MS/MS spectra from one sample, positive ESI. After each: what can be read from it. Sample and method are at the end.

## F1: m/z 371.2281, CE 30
>33%: 89.0599 [C4H9O2+],133.0860 [C6H13O3+] | 8-33%: 266.9118,248.9005,289.9265 | <8%: 271.9161,90.9766,80.9479,202.0381,130.0863,87.0441 [C4H7O2+],261.9335,220.9046
Result: Tentatively Octaethylene glycol, OCCOCCOCCOCCOCCOCCOCCOCCO (C16H34O9, [M+H]+). This scan alone may not settle the call. Confidence 0.64.
Candidates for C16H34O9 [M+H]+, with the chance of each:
  Octaethylene glycol, OCCOCCOCCOCCOCCOCCOCCOCCO (64%)
  not listed (36%)

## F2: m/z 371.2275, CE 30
>33%: 89.0599 [C4H9O2+],133.0860 [C6H13O3+] | 8-33%: 248.9007,325.2529,307.0863,147.1169 [C11H15+],230.8897 | <8%: 243.0674,266.9109,178.2266,325.0963,267.9291,80.9478,145.1008 [C11H13+]
Result: Tentative composition C16H35O9+. This scan alone may not settle the call. Confidence 0.80.

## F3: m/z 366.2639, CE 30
>33%: 85.0286 [C4H5O2+],366.2644 [C21H36NO4+ (precursor)] | 8-33%: 162.1359,60.0810 [C3H10N+],161.1325 [C12H17+],163.1481 [C12H19+],95.0856 [C7H11+],187.1481 [C14H19+],121.1011 [C9H13+],109.1011 [C8H13+],296.9500,90.9766 | <8%: 81.0699 [C6H9+],67.0542 [C5H7+],145.1011 [C11H13+],184.0280,202.0386,228.9984
Result: A weak lead: CAR 14:3, C21H35NO4, [M+H]+. Confidence 0.65.

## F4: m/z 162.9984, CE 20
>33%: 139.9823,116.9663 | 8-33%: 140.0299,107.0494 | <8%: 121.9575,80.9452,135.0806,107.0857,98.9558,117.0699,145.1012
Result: Likely inorganic or metal-containing ion. This scan alone may not settle the call. Confidence 0.78.

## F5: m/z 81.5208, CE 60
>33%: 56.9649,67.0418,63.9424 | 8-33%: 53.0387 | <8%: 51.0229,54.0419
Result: No confident formula. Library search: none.

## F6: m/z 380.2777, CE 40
>33%: 380.2775 [C20H39NNaO4+ (precursor)] | 8-33%: 250.1780 [C13H25NNaO2+] | <8%: 206.0636,362.2671 [C20H37NNaO3+],136.0481
Result: Tentative composition C20H39NNaO4+. Confidence 0.89.

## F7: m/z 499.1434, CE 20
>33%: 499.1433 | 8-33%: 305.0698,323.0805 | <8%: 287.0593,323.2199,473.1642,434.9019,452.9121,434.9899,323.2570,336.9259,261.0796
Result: Formula candidates: C26H27O8S+, score 0.20. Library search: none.

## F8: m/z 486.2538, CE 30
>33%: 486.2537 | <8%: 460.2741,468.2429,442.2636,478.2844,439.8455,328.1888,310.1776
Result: Precursor loses H2O to 468.2429, CO2 to 442.2636. No confident formula. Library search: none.

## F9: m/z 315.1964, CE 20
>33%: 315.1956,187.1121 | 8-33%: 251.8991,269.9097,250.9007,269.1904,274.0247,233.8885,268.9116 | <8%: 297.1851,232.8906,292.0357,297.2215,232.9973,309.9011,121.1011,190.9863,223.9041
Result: Tentatively CC(C)c1ccc2c(c1)C(=O)CC1C(C)(C(=O)O)CCCC21C or a related isomer (C20H26O3, [M+H]+).

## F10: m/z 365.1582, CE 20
>33%: 365.1581 [C14H30KO8+ (precursor)] | <8%: 161.1329 [C12H17+],262.2150,307.2730,126.0529,301.1332
Result: Tentatively heptaethylene glycol, OCCOCCOCCOCCOCCOCCOCCO or a related isomer (C14H30O8, [M+K]+). This ion alone may not settle the call. Confidence 0.61.

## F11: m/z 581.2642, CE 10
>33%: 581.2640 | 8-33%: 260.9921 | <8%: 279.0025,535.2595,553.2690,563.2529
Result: Precursor loses H2O to 563.2529, CO to 553.2690, CH2O2 to 535.2595. Formula candidates: C26H45O12S+, score 0.51. If C26H45O12S+: fragments: 563.2529 C26H43O11S+, 553.2690 C25H45O11S+, 535.2595 C25H43O10S+, 279.0025 C5H11O11S+, 260.9921 C5H9O10S+. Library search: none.

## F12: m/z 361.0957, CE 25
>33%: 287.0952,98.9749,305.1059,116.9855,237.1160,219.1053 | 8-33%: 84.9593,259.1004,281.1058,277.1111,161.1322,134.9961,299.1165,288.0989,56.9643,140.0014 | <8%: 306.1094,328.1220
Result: Likely calcium adduct ion: CaC17H21O6+. Confidence 0.58.

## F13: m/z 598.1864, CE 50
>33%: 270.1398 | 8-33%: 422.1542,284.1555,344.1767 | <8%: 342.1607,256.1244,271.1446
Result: Precursor loses C6H8O6 to 422.1542. Formula candidates: C29H32N3O9S+, score 0.18. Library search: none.

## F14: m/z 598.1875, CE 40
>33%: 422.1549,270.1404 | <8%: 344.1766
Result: Precursor loses C6H8O6 to 422.1549. Formula candidates: C37H28NO7+, score 0.23. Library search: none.

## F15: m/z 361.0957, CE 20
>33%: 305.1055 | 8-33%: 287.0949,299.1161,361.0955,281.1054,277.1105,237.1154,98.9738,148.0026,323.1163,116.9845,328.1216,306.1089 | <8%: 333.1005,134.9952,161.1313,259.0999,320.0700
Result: Precursor loses C2H2O3 to 287.0949. Formula candidates: C15H21O8S+, score 0.13; C18H18ClN2O4+, score 0.11. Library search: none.

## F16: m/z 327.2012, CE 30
>33%: 89.0593 [C4H9O2+] | 8-33%: 133.0856 [C6H13O3+],247.0964,72.0803,137.0595 [C8H9O2+] | <8%: 95.0849 [C7H11+],109.0643 [C7H9O+],283.2631,81.0694 [C6H9+],98.9748,147.1162 [C11H15+],116.9852,84.9591,219.1053
Result: Tentatively heptaethylene glycol, OCCOCCOCCOCCOCCOCCOCCO (C14H30O8, [M+H]+). Confidence 0.62.
Candidates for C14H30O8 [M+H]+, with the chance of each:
  heptaethylene glycol, OCCOCCOCCOCCOCCOCCOCCO (62%)
  not listed (38%)

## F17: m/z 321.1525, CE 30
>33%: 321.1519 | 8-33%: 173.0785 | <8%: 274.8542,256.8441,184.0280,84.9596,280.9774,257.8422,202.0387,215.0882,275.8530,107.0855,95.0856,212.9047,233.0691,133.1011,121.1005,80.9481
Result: Small ions: 133.1011 C10H13+, 107.0855 C8H11+, 95.0856 C7H11+. No confident formula. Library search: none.

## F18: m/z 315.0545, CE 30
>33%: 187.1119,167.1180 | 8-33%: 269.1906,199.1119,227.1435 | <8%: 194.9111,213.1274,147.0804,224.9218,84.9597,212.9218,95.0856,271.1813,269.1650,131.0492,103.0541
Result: Small ions: 147.0804 C10H11O+, 95.0856 C7H11+. No confident formula. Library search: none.

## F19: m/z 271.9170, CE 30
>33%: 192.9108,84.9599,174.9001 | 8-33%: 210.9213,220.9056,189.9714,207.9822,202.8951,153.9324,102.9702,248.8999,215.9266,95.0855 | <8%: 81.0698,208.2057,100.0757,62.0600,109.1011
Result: Likely inorganic or metal-containing ion. This scan alone may not settle the call. Confidence 0.78.

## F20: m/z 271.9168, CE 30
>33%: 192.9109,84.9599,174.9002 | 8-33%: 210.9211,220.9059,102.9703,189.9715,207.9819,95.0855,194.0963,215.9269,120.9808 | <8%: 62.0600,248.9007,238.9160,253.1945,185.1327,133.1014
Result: Likely inorganic or metal-containing ion. This scan alone may not settle the call. Confidence 0.78.

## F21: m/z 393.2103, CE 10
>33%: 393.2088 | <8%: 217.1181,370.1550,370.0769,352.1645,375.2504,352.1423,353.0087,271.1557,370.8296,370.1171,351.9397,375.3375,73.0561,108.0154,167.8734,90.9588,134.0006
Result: Tentative composition C16H34NaO9+. This ion alone may not settle the call.

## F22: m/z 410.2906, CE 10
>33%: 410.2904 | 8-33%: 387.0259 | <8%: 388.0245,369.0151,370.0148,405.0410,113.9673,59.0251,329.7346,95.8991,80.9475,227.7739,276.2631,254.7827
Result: Ion formula C23H40NO5+; adduct and structure open. This scan alone may not settle the call.

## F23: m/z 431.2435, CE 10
>33%: 431.2443 [C25H35O6+ (precursor)] | 8-33%: 255.2110 [C19H27+] | <8%: 273.2222 [C19H29O+],290.0799,145.8662,178.2263,85.8670
Result: Tentative composition C25H35O6+. Confidence 0.82.

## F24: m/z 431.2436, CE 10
>33%: 431.2446 [C25H35O6+ (precursor)] | 8-33%: 255.2109 [C19H27+] | <8%: 178.2253,415.2526,128.8379,273.2211 [C19H29O+],363.7119,407.3788,380.0482,255.2426,316.2907,360.3803,395.3602
Result: Tentative composition C25H35O6+. Confidence 0.58.

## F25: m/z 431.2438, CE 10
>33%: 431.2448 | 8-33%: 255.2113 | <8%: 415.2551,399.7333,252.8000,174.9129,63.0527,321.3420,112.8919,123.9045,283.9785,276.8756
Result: Tentative composition C25H35O6+. This scan alone may not settle the call.

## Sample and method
Organism listed for the study: Homo sapiens
Study: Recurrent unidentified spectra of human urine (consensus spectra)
